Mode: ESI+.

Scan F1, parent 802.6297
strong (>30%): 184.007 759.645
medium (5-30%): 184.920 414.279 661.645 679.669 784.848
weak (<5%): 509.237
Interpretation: Ion formula probably C45H89NO8P+. RT 3703 s.

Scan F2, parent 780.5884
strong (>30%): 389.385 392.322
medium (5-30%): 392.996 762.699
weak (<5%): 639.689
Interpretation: Ion formula C45H83NO7P+; adduct and structure open. This scan alone may not settle the call. RT 3700 s.

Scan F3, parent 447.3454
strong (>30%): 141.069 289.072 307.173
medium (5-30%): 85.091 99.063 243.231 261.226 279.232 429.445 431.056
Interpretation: Ion formula C28H47O4+; adduct and structure open. This scan alone may not settle the call. Some main peaks are unassigned, so the spectrum may be mixed. RT 3738 s.

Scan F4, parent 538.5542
strong (>30%): 239.236 [C16H31O+] 267.267 [C18H35O+]
medium (5-30%): 149.044 183.174 [C12H23O+] 282.278 [C18H36NO+] 283.281 299.060 301.058 417.033 520.541 [C35H70NO+]
Interpretation: C35H72NO2+; most likely C35H71NO2 as [M+H]+. No structure assigned. RT 3724 s.

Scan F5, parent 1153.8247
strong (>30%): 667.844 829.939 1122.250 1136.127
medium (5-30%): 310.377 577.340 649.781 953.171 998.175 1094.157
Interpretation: Ion formula probably C60H117N2O18+. Another ion of the same compound would help confirm this. RT 3742 s.

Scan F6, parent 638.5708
strong (>30%): 283.262 [C18H35O2+] 311.293 [C20H39O2+]
weak (<5%): 620.634
Interpretation: Ion formula probably C39H76NO5+. RT 3730 s.

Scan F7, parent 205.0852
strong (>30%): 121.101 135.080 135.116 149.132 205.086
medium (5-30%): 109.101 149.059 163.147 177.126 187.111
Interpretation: Ion formula C12H13O3+; adduct and structure open. This scan alone may not settle the call. RT 3758 s.

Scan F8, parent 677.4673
strong (>30%): 565.342 [C35H50O4P+]
medium (5-30%): 383.139 [C22H24O4P+] 439.202 [C26H32O4P+] 509.280 [C31H42O4P+] 621.405 [C39H58O4P+]
weak (<5%): 495.264
Interpretation: Ion formula probably C43H66O4P+. RT 3732 s.

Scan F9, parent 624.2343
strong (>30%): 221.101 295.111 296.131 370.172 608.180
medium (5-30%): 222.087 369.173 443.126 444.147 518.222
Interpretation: Reads as siloxane background ion. This scan alone may not settle the call. RT 3722 s.

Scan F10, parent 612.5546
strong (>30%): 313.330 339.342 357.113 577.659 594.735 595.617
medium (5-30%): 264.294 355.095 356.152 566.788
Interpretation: Ion formula probably C37H74NO5+. Some main peaks are unassigned, so the spectrum may be mixed. RT 3710 s.

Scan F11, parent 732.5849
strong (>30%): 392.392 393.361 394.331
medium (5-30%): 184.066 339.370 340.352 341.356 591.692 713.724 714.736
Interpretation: Ion formula probably C41H83NO7P+. This scan alone may not settle the call. RT 3706 s.

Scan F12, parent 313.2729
strong (>30%): 313.273 [C19H37O3+ (precursor)]
medium (5-30%): 95.085 [C7H11+] 109.101 [C8H13+] 257.247 [C16H33O2+]
weak (<5%): 97.101 [C7H13+] 103.075 [C5H11O2+] 111.117 [C8H15+] 123.117 [C9H15+] 137.132 [C10H17+] 239.236 [C16H31O+]
Interpretation: Probably MG 16:0, C19H38O4, as [M+H-H2O]+. RT 3704 s.

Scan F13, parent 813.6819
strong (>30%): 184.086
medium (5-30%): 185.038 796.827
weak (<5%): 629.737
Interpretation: Probably SM 42:2;O2, C47H93N2O6P, as [M+H]+. This scan alone may not settle the call. RT 3700 s.

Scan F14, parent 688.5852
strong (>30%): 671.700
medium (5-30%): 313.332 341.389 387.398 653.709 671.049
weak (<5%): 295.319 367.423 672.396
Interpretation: Ion formula C43H78NO5+; adduct and structure open. This scan alone may not settle the call. Some main peaks are unassigned, so the spectrum may be mixed. RT 3756 s.

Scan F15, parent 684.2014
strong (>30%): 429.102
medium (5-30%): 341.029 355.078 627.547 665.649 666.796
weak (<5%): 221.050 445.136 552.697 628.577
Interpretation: Reads as siloxane background ion. This scan alone may not settle the call. RT 3754 s.

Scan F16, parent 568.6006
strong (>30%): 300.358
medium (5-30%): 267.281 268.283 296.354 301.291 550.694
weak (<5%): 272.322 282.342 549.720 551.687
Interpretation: Ion formula probably C37H78NO2+. This scan alone may not settle the call. RT 3718 s.

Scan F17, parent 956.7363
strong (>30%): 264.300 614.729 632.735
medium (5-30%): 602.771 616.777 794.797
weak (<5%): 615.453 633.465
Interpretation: Ion formula C54H102NO12+; adduct and structure open. This scan alone may not settle the call. RT 3778 s.

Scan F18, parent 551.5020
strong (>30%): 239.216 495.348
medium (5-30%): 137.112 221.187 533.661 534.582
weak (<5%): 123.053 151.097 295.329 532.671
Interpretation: Ion formula C35H67O4+; adduct and structure open. This scan alone may not settle the call. RT 3700 s.

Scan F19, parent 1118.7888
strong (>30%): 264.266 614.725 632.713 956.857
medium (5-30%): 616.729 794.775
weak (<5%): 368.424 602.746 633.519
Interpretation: Ion formula C60H112NO17+; adduct and structure open. This scan alone may not settle the call. RT 3732 s.

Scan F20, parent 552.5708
strong (>30%): 268.299 [C18H38N+] 296.330 [C20H42N+] 534.546
medium (5-30%): 95.085 [C7H11+] 109.101 [C8H13+] 253.252 [C17H33O+] 267.267 [C18H35O+] 286.310 [C18H40NO+] 300.325 [C19H42NO+] 534.611
Interpretation: C36H74NO2+; most likely C36H73NO2 as [M+H]+. No structure assigned. RT 3775 s.
Ranked candidates for C36H73NO2 [M+H]+: N-(1-hydroxyoctadecan-2-yl)octadecanamide, CCCCCCCCCCCCCCCCCC(=O)NC(CO)CCCCCCCCCCCCCCCC, p=6% | N-hydroxy-N-octadecyloctadecanamide, CCCCCCCCCCCCCCCCCCN(O)C(=O)CCCCCCCCCCCCCCCCC, p=5% | something else, p=89%

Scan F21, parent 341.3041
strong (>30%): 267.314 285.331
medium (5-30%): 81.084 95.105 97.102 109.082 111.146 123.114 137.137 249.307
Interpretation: Ion formula probably C21H41O3+. RT 3746 s.

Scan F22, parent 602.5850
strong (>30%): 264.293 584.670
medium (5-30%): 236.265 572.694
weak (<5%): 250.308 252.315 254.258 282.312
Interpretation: Ion formula C40H76NO2+; adduct and structure open. This scan alone may not settle the call. Some main peaks are unassigned, so the spectrum may be mixed. RT 3744 s.

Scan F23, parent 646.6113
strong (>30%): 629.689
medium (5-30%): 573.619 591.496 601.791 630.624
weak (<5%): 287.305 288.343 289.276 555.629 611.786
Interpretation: Ion formula probably C42H80NO3+. This scan alone may not settle the call. Some main peaks are unassigned, so the spectrum may be mixed. RT 3765 s.

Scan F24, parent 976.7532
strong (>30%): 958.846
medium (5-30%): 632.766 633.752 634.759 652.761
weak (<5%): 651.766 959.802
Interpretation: Ion formula probably C54H104NO13+. What was isolated is the M+2 isotope of that ion. RT 3774 s.

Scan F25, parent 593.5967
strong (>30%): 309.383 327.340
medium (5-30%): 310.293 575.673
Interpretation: Ion formula probably C38H77N2O2+. Some main peaks are unassigned, so the spectrum may be mixed. RT 3788 s.

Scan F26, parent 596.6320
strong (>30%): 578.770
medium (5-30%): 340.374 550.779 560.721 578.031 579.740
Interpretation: Reads as inorganic or metal-containing ion. RT 3709 s.

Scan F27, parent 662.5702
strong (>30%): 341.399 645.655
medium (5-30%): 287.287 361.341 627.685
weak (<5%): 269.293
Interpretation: Ion formula C41H76NO5+; adduct and structure open. This scan alone may not settle the call. Some main peaks are unassigned, so the spectrum may be mixed. RT 3750 s.

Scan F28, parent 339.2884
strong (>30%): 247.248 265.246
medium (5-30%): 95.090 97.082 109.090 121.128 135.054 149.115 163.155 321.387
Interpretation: Ion formula probably C21H39O3+. Some main peaks are unassigned, so the spectrum may be mixed. RT 3724 s.

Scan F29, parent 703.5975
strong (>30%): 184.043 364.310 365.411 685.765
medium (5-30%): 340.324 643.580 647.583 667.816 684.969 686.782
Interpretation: Ion formula C43H79N2O5+; adduct and structure open. Another ion of the same compound would help confirm this. RT 3748 s.

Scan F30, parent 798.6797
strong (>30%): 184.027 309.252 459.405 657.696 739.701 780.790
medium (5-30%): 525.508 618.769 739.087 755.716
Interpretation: Ion formula probably C47H92NO8+. Another ion of the same compound would help confirm this. Some main peaks are unassigned, so the spectrum may be mixed. RT 3780 s.

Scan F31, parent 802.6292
strong (>30%): 184.037 [C4H11NO5P+] 661.698
medium (5-30%): 184.870 759.620 [C44H88O7P+] 784.851
weak (<5%): 659.723 660.749 678.786 742.842 784.100
Interpretation: Tentatively the lipid PE 40:1 (C45H88NO8P, [M+H]+). RT 3766 s.

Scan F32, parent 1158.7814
strong (>30%): 1158.780 [C60H113NNaO18+ (precursor)]
medium (5-30%): 996.730 [C54H103NNaO13+]
weak (<5%): 997.732
Interpretation: [M+Na]+ of C60H113NO18; a weak lead is CCCCCCCCCCCCCC=CC(O)C(COC1OC(CO)C(O)C(OC2OC(CO)C(O)C(O)C2O)C1OC1OC(CO)C(O)C(O)C1O)NC(=O)CCCCCCCCCCCCCCCCCCCCCCC or something close to it. Likely class: Sphingolipids. RT 3733 s.
Ranked candidates for C60H113NO18 [M+Na]+: CCCCCCCCCCCCCC=CC(O)C(COC1OC(CO)C(O)C(OC2OC(CO)C(O)C(O)C2O)C1OC1OC(CO)C(O)C(O)C1O)NC(=O)CCCCCCCCCCCCCCCCCCCCCCC, p=17% | CCCCCCCCCCCCCC=CC(O)C(COC1OC(COC2OC(CO)C(OC3OC(CO)C(O)C(O)C3O)C(O)C2O)C(O)C(O)C1O)NC(=O)CCCCCCCCCCCCCCCCCCCCCCC, p=9% | CCCCCCCCCCCCCC=CC(O)C(COC1OC(CO)C(OC2OC(CO)C(OC3OC(CO)C(O)C(O)C3O)C(O)C2O)C(O)C1O)NC(=O)CCCCCCCCCCCCCCCCCCCCCCC, p=7% | iGb3Cer d18:1/24:0, CCCCCCCCCCCCCC=CC(O)C(COC1OC(CO)C(OC2OC(CO)C(O)C(OC3OC(CO)C(O)C(O)C3O)C2O)C(O)C1O)NC(=O)CCCCCCCCCCCCCCCCCCCCCCC, p=5% | something else, p=62%

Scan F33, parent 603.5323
strong (>30%): 95.085 [C7H11+] 109.101 [C8H13+] 121.101 [C9H13+] 236.236 264.268 265.270 603.532 [C39H71O4+ (precursor)]
medium (5-30%): 97.101 [C7H13+] 135.116 [C10H15+] 237.240
Interpretation: Ion formula C39H71O4+; adduct and structure open. Likely class: Glycerolipids. This scan alone may not settle the call. RT 3741 s.

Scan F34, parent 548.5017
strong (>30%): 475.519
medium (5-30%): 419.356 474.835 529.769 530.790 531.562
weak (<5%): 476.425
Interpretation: Ion formula probably C35H66NO3+. This scan alone may not settle the call. Some main peaks are unassigned, so the spectrum may be mixed. RT 3769 s.

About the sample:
Organism or sample type: Homo sapiens
Mass spectrometer: LTQ Orbitrap Velos
Method: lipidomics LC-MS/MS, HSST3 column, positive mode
Treatment: mock infection (control)
Time: 0 h
Material: primary lung fibroblasts
Title: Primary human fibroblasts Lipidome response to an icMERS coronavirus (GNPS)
